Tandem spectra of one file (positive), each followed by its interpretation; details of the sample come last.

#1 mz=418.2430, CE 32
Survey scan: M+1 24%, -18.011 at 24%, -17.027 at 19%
99.044 | 999 = C5H7O2+ / 97.065 | 967 = C6H9O+ / 123.080 | 612 / 113.060 | 467 = C6H9O2+ / 383.207 | 338 = C20H31O7+ (H2O + NH3 lost) / 169.086 | 338 = C9H13O3+ / 157.086 | 332 = C8H13O3+ / 109.065 | 329 = C7H9O+ / 115.075 | 316 = C6H11O2+ / 101.060 | 313 = C5H9O2+ / 95.086 | 294 = C7H11+ / 111.080 | 291 = C7H11O+ / 137.096 | 258 = C9H13O+ / 139.075 | 242 = C8H11O2+
Assignment: Ion formula probably C20H36NO8+. Retention 98 s.

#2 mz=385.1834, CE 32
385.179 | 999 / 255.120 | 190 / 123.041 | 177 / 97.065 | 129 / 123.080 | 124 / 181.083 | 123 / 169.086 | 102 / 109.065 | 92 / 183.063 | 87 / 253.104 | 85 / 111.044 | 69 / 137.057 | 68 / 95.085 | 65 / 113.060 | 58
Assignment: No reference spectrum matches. Formula: undetermined. Fragments with one fitting formula: 95.085 C7H11+. The spectrum may be mixed. Retention 90 s.

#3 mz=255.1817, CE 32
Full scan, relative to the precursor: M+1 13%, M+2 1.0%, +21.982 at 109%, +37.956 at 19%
255.181 | 999 = C12H23N4O2+ (precursor) / 155.118 | 334 = C8H15N2O+ (C4H8N2O lost) / 113.071 | 135 = C5H9N2O+ (C7H14N2O lost) / 111.044 | 9
Assignment: Likely formula C12H22N4O2 ([M+H]+, ion C12H23N4O2+). Retention 86 s.
Ranked candidates for C12H22N4O2 [M+H]+: O=C1NCCCN1CCCCN1CCCNC1=O (in silico) (0.14); CN1CCN(CCCCN2CCN(C)C2=O)C1=O (in silico) (0.03); something else (0.83)

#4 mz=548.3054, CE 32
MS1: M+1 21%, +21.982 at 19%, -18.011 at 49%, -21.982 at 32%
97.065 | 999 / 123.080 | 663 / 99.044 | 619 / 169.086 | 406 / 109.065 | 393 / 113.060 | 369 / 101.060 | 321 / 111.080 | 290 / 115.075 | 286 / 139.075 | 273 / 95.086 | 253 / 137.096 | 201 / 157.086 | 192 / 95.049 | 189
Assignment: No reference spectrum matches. Candidate ion formulas, none certain: C26H46NO11+ 0.34. Fragments with one fitting formula: 95.086 C7H11+. Retention 96 s.

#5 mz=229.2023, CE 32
229.202 | 999 = C11H25N4O+ (precursor) / 155.118 | 369 = C8H15N2O+ (C3H10N2 lost) / 109.065 | 188 = C7H9O+ (C4H16N4 lost) / 113.071 | 117 = C5H9N2O+ (C6H16N2 lost) / 193.122 | 103 / 212.175 | 88 = C11H22N3O+ (NH3 lost) / 135.080 | 83 / 169.086 | 80 / 123.117 | 69 / 147.117 | 68 / 123.080 | 63 / 107.085 | 58 = C8H11+ (C3H14N4O lost) / 151.111 | 56 / 81.070 | 49 = C6H9+ (C5H16N4O lost)
Assignment: Likely formula C11H24N4O ([M+H]+, ion C11H25N4O+). The spectrum may be mixed. Retention 90 s.
Ranked candidates for C11H24N4O [M+H]+: NCCCNCCCCN1CCCNC1=O (in silico) (0.10); something else (0.90)

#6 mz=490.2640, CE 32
97.065 | 999 = C6H9O+ / 169.086 | 689 = C9H13O3+ / 123.080 | 654 / 99.044 | 583 = C5H7O2+ / 109.065 | 554 = C7H9O+ / 113.060 | 474 = C6H9O2+ / 101.060 | 415 = C5H9O2+ / 111.080 | 348 = C7H11O+ / 115.075 | 318 = C6H11O2+ / 139.075 | 308 = C8H11O2+ / 95.086 | 307 = C7H11+ / 111.044 | 253 = C6H7O2+ / 95.049 | 250 = C6H7O+ / 137.096 | 249 = C9H13O+
Assignment: Ion formula probably C23H40NO10+. The spectrum may be mixed. Retention 92 s.

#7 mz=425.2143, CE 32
425.212 | 999 = C20H34NaO8+ (precursor) / 123.080 | 166 / 97.065 | 145 = C6H9O+ / 181.084 | 96 = C8H14NaO3+ / 123.042 | 90 = C5H8NaO2+ / 99.044 | 87 = C5H7O2+ / 109.065 | 84 = C7H9O+ / 295.151 | 82 = C14H24NaO5+ (C6H10O3 lost) / 113.060 | 74 = C6H9O2+ / 101.060 | 73 = C5H9O2+ / 237.109 | 71 = C11H18NaO4+ (C9H16O4 lost) / 293.137 | 70 = C14H22NaO5+ (C6H12O3 lost) / 123.055 | 68 / 169.086 | 67 = C9H13O3+
Assignment: Likely formula C20H34O8 ([M+Na]+, ion C20H34NaO8+). A better scan would help confirm this. The spectrum may be mixed. Retention 94 s.

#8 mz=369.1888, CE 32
369.187 | 999 = C17H30NaO7+ (precursor) / 237.110 | 150 = C11H18NaO4+ (C6H12O3 lost) / 123.080 | 133 / 97.065 | 116 = C6H9O+ / 123.042 | 103 = C5H8NaO2+ / 109.065 | 89 = C7H9O+ / 111.044 | 87 = C6H7O2+ / 181.084 | 83 = C8H14NaO3+ (C9H16O4 lost) / 109.101 | 81 = C8H13+ / 351.180 | 75 / 113.059 | 65 = C6H9O2+ / 169.086 | 61 = C9H13O3+ / 125.060 | 61 = C7H9O2+ / 121.101 | 60
Assignment: Ion formula probably C17H30NaO7+. The call may need more than this one scan. The spectrum may be mixed. Retention 91 s.

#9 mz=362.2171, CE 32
169.086 | 999 = C9H13O3+ (C8H19NO4 lost) / 345.154 | 822 / 97.065 | 774 = C6H9O+ / 109.065 | 603 = C7H9O+ / 123.080 | 515 / 101.060 | 481 = C5H9O2+ / 99.044 | 461 = C5H7O2+ / 327.143 | 449 / 113.060 | 340 = C6H9O2+ / 327.181 | 283 = C17H27O6+ (H2O + NH3 lost) / 183.101 | 254 = C10H15O3+ (C7H17NO4 lost) / 125.059 | 231 = C7H9O2+ / 111.044 | 227 = C6H7O2+ / 111.080 | 220 = C7H11O+
Assignment: Likely formula C17H28O7 ([M+NH4]+, ion C17H32NO7+). The spectrum may be mixed. Retention 87 s.

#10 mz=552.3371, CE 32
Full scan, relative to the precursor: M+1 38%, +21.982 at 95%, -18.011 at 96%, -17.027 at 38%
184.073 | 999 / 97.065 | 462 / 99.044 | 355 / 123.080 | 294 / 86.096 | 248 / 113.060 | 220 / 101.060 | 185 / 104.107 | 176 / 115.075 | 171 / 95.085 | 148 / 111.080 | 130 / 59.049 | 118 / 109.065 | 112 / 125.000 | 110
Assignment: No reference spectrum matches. Candidate ion formulas, none certain: C30H50NO6S+ 0.10. Fragments with one fitting formula: 104.107 C5H14NO+, 95.085 C7H11+, 86.096 C5H12N+, 59.049 C3H7O+. Commonly read as 104.107 (choline), though other structures fit. Retention 100 s.

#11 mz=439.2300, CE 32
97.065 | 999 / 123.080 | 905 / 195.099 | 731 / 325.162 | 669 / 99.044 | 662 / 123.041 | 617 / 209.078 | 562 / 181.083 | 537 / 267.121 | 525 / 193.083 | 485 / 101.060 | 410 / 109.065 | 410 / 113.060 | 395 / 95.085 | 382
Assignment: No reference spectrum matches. Candidate ion formulas, none certain: C21H36NaO8+ 0.19. Fragments with one fitting formula: 95.085 C7H11+. The spectrum may be mixed. Retention 94 s.

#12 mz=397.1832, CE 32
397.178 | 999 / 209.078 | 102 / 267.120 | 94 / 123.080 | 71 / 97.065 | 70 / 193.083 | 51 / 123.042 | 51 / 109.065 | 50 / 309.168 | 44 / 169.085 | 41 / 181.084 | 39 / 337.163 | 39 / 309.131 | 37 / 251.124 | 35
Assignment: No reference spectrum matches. Formula: undetermined. Mass differences fit C2H4O2 to 337.163, C6H10O4 to 251.124. The spectrum may be mixed. Retention 90 s.

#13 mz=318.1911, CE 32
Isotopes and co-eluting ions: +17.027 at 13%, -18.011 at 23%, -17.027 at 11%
99.044 | 999 = C5H7O2+ / 182.013 | 983 / 97.065 | 956 = C6H9O+ / 113.060 | 489 = C6H9O2+ / 115.075 | 480 = C6H11O2+ / 181.009 | 444 / 157.086 | 416 = C8H13O3+ (C7H15NO3 lost) / 101.060 | 413 = C5H9O2+ / 123.080 | 353 / 301.163 | 352 = C15H25O6+ (NH3 lost) / 72.081 | 337 = C4H10N+ / 283.154 | 244 = C15H23O5+ (H2O + NH3 lost) / 109.065 | 234 = C7H9O+ / 95.086 | 232 = C7H11+
Assignment: Ion formula probably C15H28NO6+. Retention 78 s.

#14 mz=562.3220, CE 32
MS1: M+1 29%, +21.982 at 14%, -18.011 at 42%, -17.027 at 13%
97.065 | 999 = C6H9O+ / 123.080 | 733 / 99.044 | 633 = C5H7O2+ / 169.086 | 516 = C9H13O3+ / 109.065 | 503 = C7H9O+ / 113.060 | 440 = C6H9O2+ / 115.075 | 414 = C6H11O2+ / 101.060 | 360 = C5H9O2+ / 95.086 | 344 = C7H11+ / 111.080 | 324 = C7H11O+ / 139.075 | 302 = C8H11O2+ / 111.044 | 257 = C6H7O2+ / 121.101 | 251 / 137.096 | 233 = C9H13O+
Assignment: Ion formula probably C27H48NO11+. Another ion of the same compound would help confirm this. Retention 96 s.

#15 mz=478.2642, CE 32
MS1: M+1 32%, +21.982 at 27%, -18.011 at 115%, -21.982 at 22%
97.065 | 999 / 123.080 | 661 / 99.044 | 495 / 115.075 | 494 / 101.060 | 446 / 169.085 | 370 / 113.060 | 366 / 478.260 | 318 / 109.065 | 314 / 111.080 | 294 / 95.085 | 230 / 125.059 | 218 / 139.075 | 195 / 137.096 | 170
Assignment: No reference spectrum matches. Candidate ion formulas, none certain: C22H40NO10+ 0.57. Top candidate: [M+NH4]+ of C22H36O10. Assuming C22H40NO10+: assigned ions: 169.085 C9H13O3+, 139.075 C8H11O2+, 137.096 C9H13O+, 125.059 C7H9O2+, 115.075 C6H11O2+, 113.060 C6H9O2+, 111.080 C7H11O+, 109.065 C7H9O+, 101.060 C5H9O2+, 99.044 C5H7O2+, 97.065 C6H9O+, 95.085 C7H11+. Retention 92 s.

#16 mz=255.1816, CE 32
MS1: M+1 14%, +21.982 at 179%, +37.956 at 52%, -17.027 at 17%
255.181 | 999 = C12H23N4O2+ (precursor) / 155.118 | 341 = C8H15N2O+ (C4H8N2O lost) / 113.071 | 135 = C5H9N2O+ (C7H14N2O lost) / 100.076 | 28 = C5H10NO+ (C7H13N3O lost) / 84.081 | 28 = C5H10N+ (C7H13N3O2 lost) / 118.972 | 20 / 171.149 | 19 = C9H19N2O+ (C3H4N2O lost) / 123.055 | 18 = C6H7N2O+ (C6H16N2O lost) / 97.065 | 17 = C6H9O+ (C6H14N4O lost) / 86.060 | 16 = C4H8NO+ (C8H15N3O lost) / 123.080 | 15 / 72.081 | 14 = C4H10N+ (C8H13N3O2 lost) / 111.044 | 14 = C6H7O2+ (C6H16N4 lost) / 198.160 | 13
Assignment: Likely formula C12H22N4O2 ([M+H]+, ion C12H23N4O2+). Retention 78 s.
Ranked candidates for C12H22N4O2 [M+H]+: O=C1NCCCN1CCCCN1CCCNC1=O (in silico) (0.13); something else (0.87)

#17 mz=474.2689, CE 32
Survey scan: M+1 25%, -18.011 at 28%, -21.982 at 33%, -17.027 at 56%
97.065 | 999 = C6H9O+ / 123.080 | 833 / 169.086 | 585 = C9H13O3+ / 99.044 | 565 = C5H7O2+ / 109.065 | 500 = C7H9O+ / 113.059 | 495 = C6H9O2+ / 95.085 | 427 = C7H11+ / 111.044 | 351 = C6H7O2+ / 111.080 | 348 = C7H11O+ / 101.060 | 340 = C5H9O2+ / 139.075 | 333 = C8H11O2+ / 115.075 | 324 = C6H11O2+ / 439.236 | 286 / 121.101 | 283
Assignment: Ion formula probably C23H40NO9+. The call may need more than this one scan. Retention 98 s.

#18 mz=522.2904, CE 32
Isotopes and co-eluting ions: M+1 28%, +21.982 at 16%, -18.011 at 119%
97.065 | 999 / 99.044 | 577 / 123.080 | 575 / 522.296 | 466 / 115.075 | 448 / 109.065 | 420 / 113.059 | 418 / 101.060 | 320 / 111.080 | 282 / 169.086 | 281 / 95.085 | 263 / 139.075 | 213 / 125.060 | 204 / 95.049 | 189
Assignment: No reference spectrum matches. Candidate ion formulas, none certain: C24H44NO11+ 0.54. Assuming C24H44NO11+: fragment formulas: 169.086 C9H13O3+, 139.075 C8H11O2+, 125.060 C7H9O2+, 115.075 C6H11O2+, 113.059 C6H9O2+, 111.080 C7H11O+, 109.065 C7H9O+, 101.060 C5H9O2+, 99.044 C5H7O2+, 97.065 C6H9O+, 95.085 C7H11+, 95.049 C6H7O+. Retention 92 s.

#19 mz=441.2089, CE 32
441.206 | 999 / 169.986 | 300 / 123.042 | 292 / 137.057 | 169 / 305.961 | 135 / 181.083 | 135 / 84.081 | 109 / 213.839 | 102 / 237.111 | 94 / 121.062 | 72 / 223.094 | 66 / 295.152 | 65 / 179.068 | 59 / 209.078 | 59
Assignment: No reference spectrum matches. Formula: undetermined. Fragments with one fitting formula: 84.081 C5H10N+. Commonly read as 84.081 (lysine or pipecolate immonium), though other structures fit. The spectrum may be mixed. Retention 83 s.

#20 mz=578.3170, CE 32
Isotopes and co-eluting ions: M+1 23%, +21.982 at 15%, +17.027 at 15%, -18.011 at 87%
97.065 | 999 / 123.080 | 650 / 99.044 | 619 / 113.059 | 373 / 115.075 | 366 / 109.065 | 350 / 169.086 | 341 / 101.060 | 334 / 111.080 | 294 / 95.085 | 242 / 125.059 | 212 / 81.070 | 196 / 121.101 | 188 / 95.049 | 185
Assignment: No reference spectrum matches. Candidate ion formulas, none certain: C27H48NO12+ 0.51. Assuming C27H48NO12+: main product ions: 169.086 C9H13O3+, 125.059 C7H9O2+, 115.075 C6H11O2+, 113.059 C6H9O2+, 111.080 C7H11O+, 109.065 C7H9O+, 101.060 C5H9O2+, 99.044 C5H7O2+, 97.065 C6H9O+, 95.085 C7H11+, 95.049 C6H7O+, 81.070 C6H9+. Retention 98 s.

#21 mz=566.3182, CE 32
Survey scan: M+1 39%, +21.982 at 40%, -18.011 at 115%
97.065 | 999 = C6H9O+ / 566.319 | 766 = C28H50NNaO7P+ (precursor) / 184.073 | 687 / 123.080 | 619 / 99.044 | 583 = C5H7O2+ / 113.059 | 364 = C6H9O2+ / 115.075 | 357 = C6H11O2+ / 101.059 | 309 = C5H9O2+ / 95.085 | 271 = C7H11+ / 111.080 | 228 = C7H11O+ / 104.107 | 209 = C5H14NO+ / 109.065 | 196 = C7H9O+ / 86.096 | 191 = C5H12N+ / 139.075 | 186 = C8H11O2+
Assignment: Ion formula probably C28H50NNaO7P+. The call may need more than this one scan. Retention 96 s.

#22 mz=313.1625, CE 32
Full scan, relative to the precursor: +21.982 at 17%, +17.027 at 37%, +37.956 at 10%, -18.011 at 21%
313.162 | 999 = C14H26NaO6+ (precursor) / 181.083 | 404 = C8H14NaO3+ (C6H12O3 lost) / 169.086 | 140 = C9H13O3+ (C5H13NaO3 lost) / 123.041 | 128 = C5H8NaO2+ (C9H18O4 lost) / 183.062 | 113 = C7H12NaO4+ (C7H14O2 lost) / 111.044 | 86 = C6H7O2+ / 109.065 | 78 = C7H9O+ / 123.080 | 74 / 295.153 | 60 = C14H24NaO5+ (H2O lost) / 195.099 | 60 = C9H16NaO3+ (C5H10O3 lost) / 97.065 | 55 = C6H9O+ / 138.065 | 39 / 155.070 | 38 = C8H11O3+ (C6H15NaO3 lost) / 113.060 | 35 = C6H9O2+
Assignment: Likely formula C14H26O6 ([M+Na]+, ion C14H26NaO6+). A better scan would help confirm this. Retention 88 s.

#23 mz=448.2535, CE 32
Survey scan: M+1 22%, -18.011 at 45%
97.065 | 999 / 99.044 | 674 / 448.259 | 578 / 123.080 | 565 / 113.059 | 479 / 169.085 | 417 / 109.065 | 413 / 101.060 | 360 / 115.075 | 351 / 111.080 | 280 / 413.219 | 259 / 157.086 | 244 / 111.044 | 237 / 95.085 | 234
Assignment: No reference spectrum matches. Candidate ion formulas, none certain: C21H38NO9+ 0.86. Top candidate: [M+NH4]+ of C21H34O9. Assuming C21H38NO9+: fragments: 413.219 C21H33O8+, 169.085 C9H13O3+, 157.086 C8H13O3+, 115.075 C6H11O2+, 113.059 C6H9O2+, 111.080 C7H11O+, 111.044 C6H7O2+, 109.065 C7H9O+, 101.060 C5H9O2+, 99.044 C5H7O2+, 97.065 C6H9O+, 95.085 C7H11+. Retention 97 s.

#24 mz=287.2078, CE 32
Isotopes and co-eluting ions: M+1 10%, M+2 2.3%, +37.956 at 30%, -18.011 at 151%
287.208 | 999 = C13H27N4O3+ (precursor) / 155.118 | 442 = C8H15N2O+ (C5H12N2O2 lost) / 113.071 | 170 = C5H9N2O+ (C8H18N2O2 lost) / 255.181 | 167 = C12H23N4O2+ (CH4O lost) / 116.071 | 85 = C5H10NO2+ (C8H17N3O lost) / 127.075 | 53 = C7H11O2+ (C6H16N4O lost) / 169.086 | 50 = C9H13O3+ (C4H14N4 lost) / 199.144 | 48 = C10H19N2O2+ (C3H8N2O lost) / 84.081 | 47 = C5H10N+ / 101.060 | 36 = C5H9O2+ (C8H18N4O lost) / 111.044 | 31 = C6H7O2+ (C7H20N4O lost) / 109.065 | 30 = C7H9O+ (C6H18N4O2 lost) / 167.107 | 30 = C10H15O2+ (C3H12N4O lost) / 88.039 | 29 = C3H6NO2+ (C10H21N3O lost)
Assignment: Ion formula probably C13H27N4O3+. A better scan would help confirm this. Retention 85 s.

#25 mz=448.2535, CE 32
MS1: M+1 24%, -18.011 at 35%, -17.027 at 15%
169.086 | 999 = C9H13O3+ / 97.065 | 958 = C6H9O+ / 109.065 | 665 = C7H9O+ / 123.080 | 645 / 99.044 | 526 = C5H7O2+ / 101.060 | 504 = C5H9O2+ / 113.060 | 440 = C6H9O2+ / 115.075 | 390 = C6H11O2+ / 111.080 | 348 = C7H11O+ / 111.044 | 315 = C6H7O2+ / 448.256 | 285 = C21H38NO9+ (precursor) / 85.101 | 283 = C6H13+ / 413.225 | 281 / 139.075 | 266 = C8H11O2+
Assignment: Ion formula probably C21H38NO9+. Another ion of the same compound would help confirm this. Retention 89 s.

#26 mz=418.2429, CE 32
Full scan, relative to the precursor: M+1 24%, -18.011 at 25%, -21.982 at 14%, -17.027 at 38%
97.065 | 999 = C6H9O+ / 169.086 | 708 = C9H13O3+ / 123.080 | 637 / 109.065 | 625 = C7H9O+ / 99.044 | 612 = C5H7O2+ / 383.213 | 450 / 115.075 | 448 = C6H11O2+ / 101.060 | 448 = C5H9O2+ / 113.060 | 427 = C6H9O2+ / 139.075 | 411 = C8H11O2+ / 401.178 | 407 / 111.080 | 349 = C7H11O+ / 111.044 | 343 = C6H7O2+ / 95.086 | 329 = C7H11+
Assignment: Ion formula probably C20H36NO8+. Retention 90 s.

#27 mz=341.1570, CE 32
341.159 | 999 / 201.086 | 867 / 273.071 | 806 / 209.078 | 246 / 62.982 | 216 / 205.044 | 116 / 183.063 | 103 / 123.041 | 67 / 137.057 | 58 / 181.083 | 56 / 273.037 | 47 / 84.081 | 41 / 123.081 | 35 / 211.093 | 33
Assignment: Ion formula probably C15H26NaO7+. A better scan would help confirm this. Much of the strong signal is not assigned to this ion. The spectrum may be mixed. Retention 81 s.

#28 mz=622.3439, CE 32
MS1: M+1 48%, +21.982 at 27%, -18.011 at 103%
97.065 | 999 = C6H9O+ / 99.044 | 672 = C5H7O2+ / 123.080 | 589 / 115.075 | 369 = C6H11O2+ / 113.060 | 363 = C6H9O2+ / 111.080 | 306 = C7H11O+ / 95.085 | 284 = C7H11+ / 101.059 | 277 = C5H9O2+ / 109.065 | 272 = C7H9O+ / 139.075 | 225 = C8H11O2+ / 169.086 | 182 = C9H13O3+ / 157.086 | 176 = C8H13O3+ / 95.049 | 166 = C6H7O+ / 125.060 | 165 = C7H9O2+
Assignment: Ion formula probably C29H52NO13+. Retention 100 s.

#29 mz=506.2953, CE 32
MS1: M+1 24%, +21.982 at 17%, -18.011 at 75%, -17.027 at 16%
97.065 | 999 = C6H9O+ / 99.044 | 703 = C5H7O2+ / 123.080 | 506 / 115.075 | 445 = C6H11O2+ / 113.059 | 439 = C6H9O2+ / 101.060 | 328 = C5H9O2+ / 109.064 | 300 = C7H9O+ / 111.080 | 284 = C7H11O+ / 169.086 | 273 = C9H13O3+ / 95.085 | 248 = C7H11+ / 139.075 | 216 = C8H11O2+ / 111.044 | 198 = C6H7O2+ / 125.059 | 191 = C7H9O2+ / 157.086 | 181 = C8H13O3+
Assignment: Ion formula probably C24H44NO10+. The call may need more than this one scan. Retention 99 s.

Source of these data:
Organism or sample type: Mus musculus
MS platform: Thermo Q Exactive HF hybrid Orbitrap
This injection: medium: standard chow diet; material: liver
Study: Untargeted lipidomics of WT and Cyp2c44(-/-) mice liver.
